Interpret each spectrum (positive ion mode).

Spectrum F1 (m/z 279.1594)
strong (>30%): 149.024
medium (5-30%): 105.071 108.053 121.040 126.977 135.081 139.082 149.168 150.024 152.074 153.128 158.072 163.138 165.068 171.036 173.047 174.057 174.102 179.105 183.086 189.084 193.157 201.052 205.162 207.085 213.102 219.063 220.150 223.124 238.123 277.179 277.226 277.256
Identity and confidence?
C16H23O4+; most likely C16H22O4 as [M+H]+. No structure assigned. Much of the strong signal is not assigned to this ion. It comes off at 9.9 min.

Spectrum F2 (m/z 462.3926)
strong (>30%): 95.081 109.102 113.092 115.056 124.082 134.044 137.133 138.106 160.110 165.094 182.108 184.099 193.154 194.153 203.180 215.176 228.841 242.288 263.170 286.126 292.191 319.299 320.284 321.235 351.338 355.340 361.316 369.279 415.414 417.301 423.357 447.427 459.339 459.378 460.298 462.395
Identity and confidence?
Ion formula probably C27H53NNaO3+. This ion alone may not settle the call. Much of the strong signal is not assigned to this ion. It comes off at 10.7 min.

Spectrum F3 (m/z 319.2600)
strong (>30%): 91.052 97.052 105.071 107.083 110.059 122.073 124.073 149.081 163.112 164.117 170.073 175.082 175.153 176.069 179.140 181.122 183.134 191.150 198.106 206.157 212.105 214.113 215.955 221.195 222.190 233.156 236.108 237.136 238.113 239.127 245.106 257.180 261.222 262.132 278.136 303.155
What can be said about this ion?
Low-mass fragments fit 105.071 C8H9+. No confident formula. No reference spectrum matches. It comes off at 11.2 min.

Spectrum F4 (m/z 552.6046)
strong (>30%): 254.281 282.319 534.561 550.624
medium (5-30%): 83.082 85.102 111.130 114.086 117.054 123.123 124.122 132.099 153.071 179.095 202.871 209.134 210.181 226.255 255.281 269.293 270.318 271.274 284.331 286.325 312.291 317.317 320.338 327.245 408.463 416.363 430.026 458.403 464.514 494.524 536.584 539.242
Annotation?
Low-mass fragments fit 117.054 C5H9O3+, 85.102 C6H13+. No confident formula. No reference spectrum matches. It comes off at 11.2 min.

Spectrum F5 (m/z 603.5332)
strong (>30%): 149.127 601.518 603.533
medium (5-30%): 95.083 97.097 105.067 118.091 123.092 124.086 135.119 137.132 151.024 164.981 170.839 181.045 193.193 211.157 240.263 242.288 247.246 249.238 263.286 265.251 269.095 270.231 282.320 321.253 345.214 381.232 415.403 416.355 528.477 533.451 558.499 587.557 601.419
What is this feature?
Ion formula probably C39H71O4+. Much of the strong signal is not assigned to this ion. It comes off at 12.1 min.

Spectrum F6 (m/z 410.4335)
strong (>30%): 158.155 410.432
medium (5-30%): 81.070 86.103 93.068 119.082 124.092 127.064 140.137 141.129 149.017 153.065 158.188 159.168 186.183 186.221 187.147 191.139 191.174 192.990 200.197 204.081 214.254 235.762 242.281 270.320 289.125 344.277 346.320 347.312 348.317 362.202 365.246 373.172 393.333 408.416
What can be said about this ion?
Ion formula probably C27H56NO+. This scan alone may not settle the call. It comes off at 12.8 min.

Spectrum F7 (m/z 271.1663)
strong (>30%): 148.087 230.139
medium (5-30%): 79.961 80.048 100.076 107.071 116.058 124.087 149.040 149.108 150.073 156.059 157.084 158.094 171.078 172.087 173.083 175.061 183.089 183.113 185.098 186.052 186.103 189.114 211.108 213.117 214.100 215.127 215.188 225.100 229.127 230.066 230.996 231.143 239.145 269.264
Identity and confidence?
Low-mass fragments fit 100.076 C5H10NO+. Tentative formulas, best first: C13H23N2O4+ 0.12. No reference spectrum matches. It comes off at 13.2 min.

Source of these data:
Species: Pseudomonas aeruginosa
MS platform: maXis
Study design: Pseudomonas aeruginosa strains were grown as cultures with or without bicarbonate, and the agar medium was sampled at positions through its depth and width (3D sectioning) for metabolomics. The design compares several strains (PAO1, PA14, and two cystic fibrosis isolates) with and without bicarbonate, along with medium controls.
This injection: strain: PACF08; treatment: no bicarbonate (control)
Dataset: Bicarbonate and Pseudomonas 3D
